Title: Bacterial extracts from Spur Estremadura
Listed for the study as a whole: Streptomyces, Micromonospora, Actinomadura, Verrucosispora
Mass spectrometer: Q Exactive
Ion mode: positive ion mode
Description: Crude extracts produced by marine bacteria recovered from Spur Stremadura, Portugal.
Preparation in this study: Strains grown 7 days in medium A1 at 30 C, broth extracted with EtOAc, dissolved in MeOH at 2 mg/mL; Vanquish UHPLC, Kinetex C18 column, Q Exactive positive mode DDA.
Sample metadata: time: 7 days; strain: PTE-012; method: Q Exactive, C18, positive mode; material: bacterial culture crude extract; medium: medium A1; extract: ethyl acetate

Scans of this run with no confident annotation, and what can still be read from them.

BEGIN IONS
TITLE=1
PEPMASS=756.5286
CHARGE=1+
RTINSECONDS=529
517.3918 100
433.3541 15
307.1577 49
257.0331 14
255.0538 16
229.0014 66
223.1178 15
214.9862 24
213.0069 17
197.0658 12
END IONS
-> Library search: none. Formula: undetermined.

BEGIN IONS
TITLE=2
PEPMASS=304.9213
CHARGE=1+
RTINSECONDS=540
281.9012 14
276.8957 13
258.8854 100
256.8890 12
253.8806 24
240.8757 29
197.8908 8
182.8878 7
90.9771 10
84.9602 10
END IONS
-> Likely inorganic or metal-containing ion.

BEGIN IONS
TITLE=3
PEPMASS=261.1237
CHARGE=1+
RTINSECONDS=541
261.1235 76 C14H17N2O3+ (precursor)
233.1278 8 C13H17N2O2+ (loss of CO)
215.1172 4
170.0686 5
155.9750 12
136.0755 5 C8H10NO+
120.0810 100 C8H10N+
114.0554 10 C5H8NO2+
86.0971 4
86.0606 25 C4H8NO+
END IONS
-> Tentatively cyclo(Phe-4-Hyp), O=C1C(Cc2ccccc2)N=C(O)C2CC(O)CN12 or a related isomer (C14H16N2O3, [M+H]+).
Structure candidates for C14H16N2O3 [M+H]+, most likely first: cyclo(Phe-4-Hyp), O=C1C(Cc2ccccc2)N=C(O)C2CC(O)CN12 (35%) | cyclo(-L-Phe-D-6-Hyp), O=C1C(Cc2ccccc2)N=C(O)C2(O)CCCN12 (10%) | not listed (55%)

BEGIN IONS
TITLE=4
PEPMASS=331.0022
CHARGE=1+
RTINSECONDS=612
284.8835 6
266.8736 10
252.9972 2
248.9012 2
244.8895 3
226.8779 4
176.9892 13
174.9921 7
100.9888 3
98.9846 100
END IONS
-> Likely inorganic or metal-containing ion.
